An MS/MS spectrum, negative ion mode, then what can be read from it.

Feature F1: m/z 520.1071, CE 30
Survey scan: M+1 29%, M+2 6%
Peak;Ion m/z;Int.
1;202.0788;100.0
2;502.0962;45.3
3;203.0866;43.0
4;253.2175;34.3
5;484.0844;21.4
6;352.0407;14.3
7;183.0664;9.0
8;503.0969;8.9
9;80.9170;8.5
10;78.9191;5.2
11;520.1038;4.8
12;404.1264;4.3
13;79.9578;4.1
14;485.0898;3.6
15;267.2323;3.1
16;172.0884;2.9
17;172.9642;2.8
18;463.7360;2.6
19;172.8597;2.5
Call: Neutral losses: H2O to 502.0962. Candidate ion formulas, none certain: C27H22NO8S-, score 0.55. If right, neutral C27H23NO8S, [M-H]-. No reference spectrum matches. Retention 0.9 min.

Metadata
Instrument: Thermo Orbitrap Exploris 120
Study design: Untargeted metabolomics of wild-type and CRISPR TIGAR-knockout HT-29 Cl.16E goblet-like colon cells grown in bicarbonate-free DMEM with dialyzed serum. The design compares knockout with wild type, three biological replicates each, to see effects on the pentose phosphate pathway.
Run type: pooled QC
Sample: chromatography: HILIC; ACQUITY UPLC BEH Amide (150 x 2.1 mm, 1.7 μm); material: Tumor cells
Study: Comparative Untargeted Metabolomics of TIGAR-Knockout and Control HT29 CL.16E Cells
